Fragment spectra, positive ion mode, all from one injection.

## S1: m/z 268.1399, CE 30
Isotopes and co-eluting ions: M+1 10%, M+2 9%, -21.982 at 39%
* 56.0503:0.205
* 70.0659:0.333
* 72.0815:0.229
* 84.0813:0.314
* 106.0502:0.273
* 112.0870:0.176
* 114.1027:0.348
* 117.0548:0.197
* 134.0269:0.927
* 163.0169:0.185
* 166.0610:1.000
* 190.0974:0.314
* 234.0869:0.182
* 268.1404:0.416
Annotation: Fragments with one fitting formula: 117.0548 C5H9O3+, 106.0502 C3H8NO3+, 84.0813 C5H10N+, 72.0815 C4H10N+, 70.0659 C4H8N+, 56.0503 C3H6N+. Formula: undetermined. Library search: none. It comes off at 10.2 min.

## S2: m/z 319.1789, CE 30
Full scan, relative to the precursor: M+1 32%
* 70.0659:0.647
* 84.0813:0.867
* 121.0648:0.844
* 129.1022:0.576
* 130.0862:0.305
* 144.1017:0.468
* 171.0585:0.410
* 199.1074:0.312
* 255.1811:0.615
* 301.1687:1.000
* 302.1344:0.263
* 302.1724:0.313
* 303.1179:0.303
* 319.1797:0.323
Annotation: Neutral losses: H2O to 301.1687. Fragments with one fitting formula: 84.0813 C5H10N+, 70.0659 C4H8N+. Ranked ion formulas (unconfirmed): C13H27N4O3S+ 0.44. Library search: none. It comes off at 10.3 min.

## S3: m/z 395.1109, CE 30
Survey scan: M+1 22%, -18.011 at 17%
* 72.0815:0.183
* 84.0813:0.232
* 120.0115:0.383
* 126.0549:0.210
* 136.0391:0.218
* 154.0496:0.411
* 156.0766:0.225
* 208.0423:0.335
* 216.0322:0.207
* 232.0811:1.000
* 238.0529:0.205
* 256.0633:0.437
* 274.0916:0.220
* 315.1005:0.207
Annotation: Fragments with one fitting formula: 156.0766 C6H10N3O2+, 84.0813 C5H10N+, 72.0815 C4H10N+. Ranked ion formulas (unconfirmed): C14H23N2O9S+ 0.24. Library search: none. It comes off at 10.3 min.

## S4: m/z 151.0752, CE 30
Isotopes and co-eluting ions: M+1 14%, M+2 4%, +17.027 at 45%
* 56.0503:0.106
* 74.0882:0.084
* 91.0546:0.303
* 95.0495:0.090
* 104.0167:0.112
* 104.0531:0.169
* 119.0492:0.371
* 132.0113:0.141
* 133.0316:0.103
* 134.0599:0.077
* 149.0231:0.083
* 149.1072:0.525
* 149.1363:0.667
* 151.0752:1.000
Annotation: Best ion formula, uncertain: C9H11O2+. It comes off at 10.3 min.

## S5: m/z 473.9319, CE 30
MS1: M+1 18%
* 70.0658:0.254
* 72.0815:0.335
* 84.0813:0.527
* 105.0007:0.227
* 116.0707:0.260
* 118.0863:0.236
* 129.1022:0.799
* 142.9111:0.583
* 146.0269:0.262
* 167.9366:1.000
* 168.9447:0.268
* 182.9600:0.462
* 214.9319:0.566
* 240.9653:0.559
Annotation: Fragments with one fitting formula: 118.0863 C5H12NO2+, 116.0707 C5H10NO2+, 84.0813 C5H10N+, 72.0815 C4H10N+, 70.0658 C4H8N+. Formula: undetermined. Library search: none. It comes off at 10.2 min.

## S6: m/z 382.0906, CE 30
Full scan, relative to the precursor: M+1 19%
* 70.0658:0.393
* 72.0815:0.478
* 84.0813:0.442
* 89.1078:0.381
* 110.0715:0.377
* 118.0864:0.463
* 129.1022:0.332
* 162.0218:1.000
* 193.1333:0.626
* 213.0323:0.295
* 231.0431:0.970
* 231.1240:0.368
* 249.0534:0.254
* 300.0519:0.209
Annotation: Fragments with one fitting formula: 118.0864 C5H12NO2+, 89.1078 C4H13N2+, 84.0813 C5H10N+, 72.0815 C4H10N+, 70.0658 C4H8N+. Ranked ion formulas (unconfirmed): C14H17N5O6P+ 0.24; C12H20N3O9S+ 0.10. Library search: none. It comes off at 10.2 min.

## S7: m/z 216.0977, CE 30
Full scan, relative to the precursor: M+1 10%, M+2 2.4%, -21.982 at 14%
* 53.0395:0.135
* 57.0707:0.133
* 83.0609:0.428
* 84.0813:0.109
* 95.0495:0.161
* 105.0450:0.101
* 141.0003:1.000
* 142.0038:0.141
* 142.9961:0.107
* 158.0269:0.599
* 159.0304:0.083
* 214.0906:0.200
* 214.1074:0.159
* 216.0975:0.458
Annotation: Best ion formula, uncertain: C8H14N3O4+. The call may need more than this one scan. Some main peaks are unassigned, so the spectrum may be mixed. It comes off at 10.2 min.

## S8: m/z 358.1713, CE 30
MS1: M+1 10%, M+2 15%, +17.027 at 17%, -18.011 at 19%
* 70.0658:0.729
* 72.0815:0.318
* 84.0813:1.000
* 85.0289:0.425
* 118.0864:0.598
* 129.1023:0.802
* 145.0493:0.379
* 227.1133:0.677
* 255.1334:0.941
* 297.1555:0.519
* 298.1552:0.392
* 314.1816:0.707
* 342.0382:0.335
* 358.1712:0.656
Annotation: Neutral losses: CO2 to 314.1816. Fragments with one fitting formula: 118.0864 C5H12NO2+, 85.0289 C4H5O2+, 84.0813 C5H10N+, 72.0815 C4H10N+, 70.0658 C4H8N+. Formula: undetermined. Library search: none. It comes off at 10.2 min.

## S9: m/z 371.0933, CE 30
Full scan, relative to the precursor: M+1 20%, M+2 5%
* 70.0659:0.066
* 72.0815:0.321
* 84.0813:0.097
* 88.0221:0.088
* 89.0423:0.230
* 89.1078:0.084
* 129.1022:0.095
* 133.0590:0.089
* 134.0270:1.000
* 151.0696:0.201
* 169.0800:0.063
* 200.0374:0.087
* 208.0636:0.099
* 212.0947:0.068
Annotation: Fragments with one fitting formula: 89.1078 C4H13N2+, 84.0813 C5H10N+, 72.0815 C4H10N+, 70.0659 C4H8N+. Formula: undetermined. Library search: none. It comes off at 10.2 min.

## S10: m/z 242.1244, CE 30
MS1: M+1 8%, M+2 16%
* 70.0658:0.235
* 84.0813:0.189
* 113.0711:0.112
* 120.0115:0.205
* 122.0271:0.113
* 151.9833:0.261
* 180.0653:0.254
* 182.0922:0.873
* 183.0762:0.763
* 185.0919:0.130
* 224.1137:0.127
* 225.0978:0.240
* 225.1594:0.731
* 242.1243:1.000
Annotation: Neutral losses: NH3 to 225.0978, H2O to 224.1137. Fragments with one fitting formula: 113.0711 C5H9N2O+. Formula: undetermined. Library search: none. It comes off at 10.3 min.

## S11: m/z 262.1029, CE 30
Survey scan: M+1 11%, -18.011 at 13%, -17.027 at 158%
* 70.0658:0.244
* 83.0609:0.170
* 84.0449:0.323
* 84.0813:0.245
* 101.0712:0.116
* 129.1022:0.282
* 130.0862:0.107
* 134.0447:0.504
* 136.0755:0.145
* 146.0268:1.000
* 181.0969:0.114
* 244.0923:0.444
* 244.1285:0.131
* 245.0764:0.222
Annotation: Ion formula C9H16N3O6+; adduct and structure open. It comes off at 10.3 min.
Fragment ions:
  245.0764 = C9H13N2O6+ loss of NH3
  244.0923 = C9H14N3O5+ loss of H2O
  136.0755 = C8H10NO+ loss of CH6N2O5
  134.0447 = C4H8NO4+ loss of C5H8N2O2
  130.0862 = C6H12NO2+ loss of C3H4N2O4
  129.1022 = C6H13N2O+ loss of C3H3NO5
  101.0712 = C4H9N2O+ loss of C5H7NO5
  84.0813 = C5H10N+ loss of C4H6N2O6
  84.0449 = C4H6NO+ loss of C5H10N2O5
  83.0609 = C4H7N2+ loss of C5H9NO6
  70.0658 = C4H8N+ loss of C5H8N2O6

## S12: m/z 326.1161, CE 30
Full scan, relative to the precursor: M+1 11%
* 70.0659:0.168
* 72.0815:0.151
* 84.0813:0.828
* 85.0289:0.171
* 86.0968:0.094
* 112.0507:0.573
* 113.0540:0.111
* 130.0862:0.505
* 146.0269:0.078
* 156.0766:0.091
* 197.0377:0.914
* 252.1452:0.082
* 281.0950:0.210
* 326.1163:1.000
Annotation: Neutral losses: CH3NO to 281.0950. Fragments with one fitting formula: 156.0766 C6H10N3O2+, 86.0968 C5H12N+, 85.0289 C4H5O2+, 84.0813 C5H10N+, 72.0815 C4H10N+, 70.0659 C4H8N+. Ranked ion formulas (unconfirmed): C14H20N3O4S+ 0.32. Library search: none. It comes off at 10.3 min.

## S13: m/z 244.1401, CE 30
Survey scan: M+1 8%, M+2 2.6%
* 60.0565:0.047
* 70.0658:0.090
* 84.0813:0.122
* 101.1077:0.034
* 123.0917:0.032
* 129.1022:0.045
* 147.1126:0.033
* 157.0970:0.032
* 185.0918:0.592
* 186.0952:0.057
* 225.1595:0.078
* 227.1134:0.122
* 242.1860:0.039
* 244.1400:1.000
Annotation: Best ion formula, uncertain: C9H18N5O3+. The call may need more than this one scan. It comes off at 10.2 min.
Fragment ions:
  244.1400 = C9H18N5O3+ (precursor)
  227.1134 = C9H15N4O3+ loss of NH3
  185.0918 = C8H13N2O3+ loss of CH5N3
  157.0970 = C7H13N2O2+ loss of C2H5N3O
  147.1126 = C6H15N2O2+ loss of C3H3N3O
  129.1022 = C6H13N2O+ loss of C3H5N3O2
  123.0917 = C7H11N2+ loss of C2H7N3O3
  101.1077 = C5H13N2+ loss of C4H5N3O3
  84.0813 = C5H10N+ loss of C4H8N4O3
  70.0658 = C4H8N+ loss of C5H10N4O3

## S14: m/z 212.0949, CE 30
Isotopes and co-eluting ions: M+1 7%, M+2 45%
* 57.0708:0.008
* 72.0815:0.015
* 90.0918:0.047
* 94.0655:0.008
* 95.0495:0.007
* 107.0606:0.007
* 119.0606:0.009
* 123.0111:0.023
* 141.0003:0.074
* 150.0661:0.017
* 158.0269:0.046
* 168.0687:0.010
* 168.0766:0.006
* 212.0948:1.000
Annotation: Best ion formula, uncertain: C7H18NO4S+. It comes off at 10.1 min.

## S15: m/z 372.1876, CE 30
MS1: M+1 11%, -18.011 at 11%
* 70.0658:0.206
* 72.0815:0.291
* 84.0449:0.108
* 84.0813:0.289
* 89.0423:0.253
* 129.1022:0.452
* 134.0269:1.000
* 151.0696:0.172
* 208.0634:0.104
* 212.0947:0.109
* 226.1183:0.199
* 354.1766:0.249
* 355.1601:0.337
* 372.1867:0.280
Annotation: Best ion formula, uncertain: C15H26N5O6+. It comes off at 10.3 min.
Fragment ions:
  372.1867 = C15H26N5O6+ (precursor)
  355.1601 = C15H23N4O6+ loss of NH3
  354.1766 = C15H24N5O5+ loss of H2O
  226.1183 = C10H16N3O3+ loss of C5H10N2O3
  212.0947 = C13H12N2O+•
  208.0634 = C13H8N2O+•
  129.1022 = C6H13N2O+
  84.0813 = C5H10N+
  84.0449 = C4H6NO+
  72.0815 = C4H10N+
  70.0658 = C4H8N+

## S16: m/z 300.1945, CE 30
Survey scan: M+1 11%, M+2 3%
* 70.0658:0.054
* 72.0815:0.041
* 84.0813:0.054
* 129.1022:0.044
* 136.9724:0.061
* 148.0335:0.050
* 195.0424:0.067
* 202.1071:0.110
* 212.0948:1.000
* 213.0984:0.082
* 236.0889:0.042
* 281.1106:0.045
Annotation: Fragments with one fitting formula: 84.0813 C5H10N+, 70.0658 C4H8N+. Formula: undetermined. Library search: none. It comes off at 10.3 min.

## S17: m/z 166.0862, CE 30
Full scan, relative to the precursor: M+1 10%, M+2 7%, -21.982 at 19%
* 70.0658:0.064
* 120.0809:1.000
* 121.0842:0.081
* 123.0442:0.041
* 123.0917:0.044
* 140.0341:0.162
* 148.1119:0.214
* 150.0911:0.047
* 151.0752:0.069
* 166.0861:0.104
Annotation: Ion formula C9H12NO2+; adduct and structure open. It comes off at 10.2 min.
Chance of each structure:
  0.25 Cinnamic acid, O=C(O)C=Cc1ccccc1 as [M+NH4]+
  0.12 Phenylalanine, NC(Cc1ccccc1)C(=O)O as [M+H]+
  0.63 other
Fragment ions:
  166.0861 = C9H12NO2+ (precursor)
  123.0442 = C7H7O2+ loss of C2H5N
  120.0809 = C8H10N+ loss of CH2O2
  70.0658 = C4H8N+ loss of C5H4O2

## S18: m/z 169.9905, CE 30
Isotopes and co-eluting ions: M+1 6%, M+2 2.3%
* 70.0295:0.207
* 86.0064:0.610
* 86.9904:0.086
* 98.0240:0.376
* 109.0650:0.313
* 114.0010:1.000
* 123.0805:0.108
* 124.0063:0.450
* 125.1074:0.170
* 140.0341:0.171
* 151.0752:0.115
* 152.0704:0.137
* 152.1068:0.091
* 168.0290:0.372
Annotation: Best ion formula, uncertain: C6H4NO3S+. It comes off at 10.2 min.
Fragment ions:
  114.0010 = C4H4NOS+ loss of C2O2
  98.0240 = C4H4NO2+ loss of C2OS
  86.9904 = C3H3OS+ loss of C3HNO2
  86.0064 = C3H4NS+ loss of C3O3
  70.0295 = C3H4NO+ loss of C3O2S

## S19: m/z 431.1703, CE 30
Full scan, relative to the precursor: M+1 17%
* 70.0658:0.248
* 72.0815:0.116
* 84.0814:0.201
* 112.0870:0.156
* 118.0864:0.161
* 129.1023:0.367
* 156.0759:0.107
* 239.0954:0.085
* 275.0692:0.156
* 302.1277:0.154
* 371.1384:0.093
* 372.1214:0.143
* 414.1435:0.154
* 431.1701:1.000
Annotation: Neutral losses: NH3 to 414.1435, C5H7NO3 to 302.1277. Fragments with one fitting formula: 118.0864 C5H12NO2+, 84.0814 C5H10N+, 72.0815 C4H10N+, 70.0658 C4H8N+. Formula: undetermined. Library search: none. It comes off at 10.1 min.

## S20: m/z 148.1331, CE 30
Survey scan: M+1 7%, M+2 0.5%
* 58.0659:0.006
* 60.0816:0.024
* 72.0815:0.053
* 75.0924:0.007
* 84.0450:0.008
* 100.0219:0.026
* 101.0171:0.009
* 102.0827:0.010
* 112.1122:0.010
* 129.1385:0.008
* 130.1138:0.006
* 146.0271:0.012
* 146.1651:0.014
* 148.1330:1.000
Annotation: C7H18NO2+; most likely C7H17NO2 as [M+H]+. No structure assigned. It comes off at 10.2 min.

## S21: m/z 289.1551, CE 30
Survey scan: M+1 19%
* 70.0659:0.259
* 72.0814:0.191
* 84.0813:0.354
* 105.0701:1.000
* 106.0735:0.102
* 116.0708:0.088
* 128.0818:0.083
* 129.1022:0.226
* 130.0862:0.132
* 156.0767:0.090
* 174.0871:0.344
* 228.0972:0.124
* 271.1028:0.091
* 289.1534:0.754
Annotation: Best ion formula, uncertain: C16H21N2O3+. This scan alone may not settle the call. It comes off at 10.3 min.
Fragment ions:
  289.1534 = C16H21N2O3+ (precursor)
  130.0862 = C6H12NO2+ loss of C10H9NO
  129.1022 = C6H13N2O+ loss of C10H8O2
  116.0708 = C5H10NO2+ loss of C11H11NO
  105.0701 = C8H9+ loss of C8H12N2O3
  84.0813 = C5H10N+
  72.0814 = C4H10N+
  70.0659 = C4H8N+

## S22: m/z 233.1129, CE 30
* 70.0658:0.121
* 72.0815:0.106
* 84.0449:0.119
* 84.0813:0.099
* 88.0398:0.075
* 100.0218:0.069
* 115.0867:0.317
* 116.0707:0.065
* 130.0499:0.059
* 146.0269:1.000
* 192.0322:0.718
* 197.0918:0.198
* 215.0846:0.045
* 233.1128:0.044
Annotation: Best ion formula, uncertain: C9H17N2O5+. Some main peaks are unassigned, so the spectrum may be mixed. The spectrum may be mixed. It comes off at 10.2 min.

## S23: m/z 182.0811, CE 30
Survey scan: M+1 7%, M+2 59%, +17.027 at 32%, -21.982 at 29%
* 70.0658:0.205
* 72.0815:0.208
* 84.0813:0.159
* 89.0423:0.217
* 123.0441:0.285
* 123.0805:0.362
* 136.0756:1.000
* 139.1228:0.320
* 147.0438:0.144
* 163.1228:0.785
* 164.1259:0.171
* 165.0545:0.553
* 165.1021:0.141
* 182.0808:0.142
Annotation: [M+H]+ of C9H11NO3; a weak lead is Tyrosine, NC(Cc1ccc(O)cc1)C(=O)O or something close to it. It comes off at 10.2 min.
Chance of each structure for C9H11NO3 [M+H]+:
  0.25 Tyrosine, NC(Cc1ccc(O)cc1)C(=O)O
  0.75 other
Fragment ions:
  182.0808 = C9H12NO3+ (precursor)
  165.0545 = C9H9O3+ loss of NH3
  147.0438 = C9H7O2+ loss of H2O + NH3
  136.0756 = C8H10NO+ loss of CH2O2
  123.0805 = C8H11O+ loss of CHNO2
  123.0441 = C7H7O2+ loss of C2H5NO
  84.0813 = C5H10N+ loss of C4H2O3
  70.0658 = C4H8N+ loss of C5H4O3

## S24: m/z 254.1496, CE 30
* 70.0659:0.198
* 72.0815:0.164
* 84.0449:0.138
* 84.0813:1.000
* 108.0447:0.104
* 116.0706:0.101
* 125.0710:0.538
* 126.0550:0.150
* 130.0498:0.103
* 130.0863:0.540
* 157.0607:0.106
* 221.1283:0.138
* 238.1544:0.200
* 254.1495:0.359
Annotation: Best ion formula, uncertain: C12H20N3O3+. The call may need more than this one scan. It comes off at 10.3 min.
Fragment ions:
  157.0607 = C6H9N2O3+ loss of C6H11N
  130.0863 = C6H12NO2+ loss of C6H8N2O
  130.0498 = C5H8NO3+ loss of C7H12N2
  126.0550 = C6H8NO2+ loss of C6H12N2O
  125.0710 = C6H9N2O+ loss of C6H11NO2
  116.0706 = C5H10NO2+ loss of C7H10N2O
  108.0447 = C6H6NO+ loss of C6H14N2O2
  84.0813 = C5H10N+ loss of C7H10N2O3
  84.0449 = C4H6NO+ loss of C8H14N2O2
  72.0815 = C4H10N+ loss of C8H10N2O3
  70.0659 = C4H8N+ loss of C8H12N2O3

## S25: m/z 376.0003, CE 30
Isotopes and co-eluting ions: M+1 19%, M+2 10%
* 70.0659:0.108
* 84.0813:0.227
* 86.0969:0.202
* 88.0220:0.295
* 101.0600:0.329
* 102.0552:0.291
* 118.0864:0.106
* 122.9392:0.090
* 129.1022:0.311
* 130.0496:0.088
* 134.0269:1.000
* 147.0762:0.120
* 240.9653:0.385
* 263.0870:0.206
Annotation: Fragments with one fitting formula: 147.0762 C5H11N2O3+, 130.0496 C5H8NO3+, 118.0864 C5H12NO2+, 102.0552 C4H8NO2+, 86.0969 C5H12N+, 84.0813 C5H10N+, 70.0659 C4H8N+. Formula: undetermined. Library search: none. It comes off at 10.3 min.

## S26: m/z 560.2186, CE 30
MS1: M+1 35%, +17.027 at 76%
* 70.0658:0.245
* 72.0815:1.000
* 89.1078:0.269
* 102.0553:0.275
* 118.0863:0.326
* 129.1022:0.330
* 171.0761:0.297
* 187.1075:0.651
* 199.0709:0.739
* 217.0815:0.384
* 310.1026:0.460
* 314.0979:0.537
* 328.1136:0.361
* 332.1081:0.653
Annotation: C22H34N5O12+; most likely C22H33N5O12 as [M+H]+. No structure assigned. It comes off at 10.3 min.
Fragment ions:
  332.1081 = C12H18N3O8+
  328.1136 = C13H18N3O7+
  314.0979 = C12H16N3O7+
  310.1026 = C13H16N3O6+
  217.0815 = C8H13N2O5+
  199.0709 = C8H11N2O4+
  187.1075 = C8H15N2O3+
  171.0761 = C7H11N2O3+
  129.1022 = C6H13N2O+
  118.0863 = C5H12NO2+
  102.0553 = C4H8NO2+
  89.1078 = C4H13N2+
  72.0815 = C4H10N+
  70.0658 = C4H8N+

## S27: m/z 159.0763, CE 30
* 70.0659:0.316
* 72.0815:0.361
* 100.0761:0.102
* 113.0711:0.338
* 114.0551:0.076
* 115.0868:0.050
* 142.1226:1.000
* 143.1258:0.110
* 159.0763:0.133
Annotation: Best ion formula, uncertain: C6H11N2O3+. The spectrum may be mixed. It comes off at 10.1 min.
Fragment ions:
  159.0763 = C6H11N2O3+ (precursor)
  115.0868 = C5H11N2O+ loss of CO2
  114.0551 = C5H8NO2+ loss of CH3NO
  113.0711 = C5H9N2O+ loss of CH2O2
  100.0761 = C5H10NO+ loss of CHNO2
  72.0815 = C4H10N+ loss of C2HNO3
  70.0659 = C4H8N+ loss of C2H3NO3

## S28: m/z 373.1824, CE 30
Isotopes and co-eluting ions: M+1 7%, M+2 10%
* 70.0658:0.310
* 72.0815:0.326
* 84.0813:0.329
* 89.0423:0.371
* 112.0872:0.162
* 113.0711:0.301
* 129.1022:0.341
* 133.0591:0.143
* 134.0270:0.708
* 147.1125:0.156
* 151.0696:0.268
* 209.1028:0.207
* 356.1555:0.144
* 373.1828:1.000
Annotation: Neutral losses: NH3 to 356.1555. Fragments with one fitting formula: 147.1125 C6H15N2O2+, 113.0711 C5H9N2O+, 84.0813 C5H10N+, 72.0815 C4H10N+, 70.0658 C4H8N+. Formula: undetermined. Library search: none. It comes off at 10.2 min.

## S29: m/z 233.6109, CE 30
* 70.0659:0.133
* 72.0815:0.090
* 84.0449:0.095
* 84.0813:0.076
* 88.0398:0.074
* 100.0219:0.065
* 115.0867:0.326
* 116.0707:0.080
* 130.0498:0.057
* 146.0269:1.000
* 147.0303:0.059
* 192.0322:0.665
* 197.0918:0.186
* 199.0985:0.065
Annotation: Formula: undetermined. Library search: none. The spectrum may be mixed. It comes off at 10.2 min.

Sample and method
Source: Mus musculus gut microbiota
Instrument: Thermo Q Exactive Orbitrap
Treatment: 13C-cellulose
Dose: 4 g/L
Time: 24 h
Material: culture medium of fecal microbiota
Method: HILIC positive mode
Sample: matrix: Media
Title: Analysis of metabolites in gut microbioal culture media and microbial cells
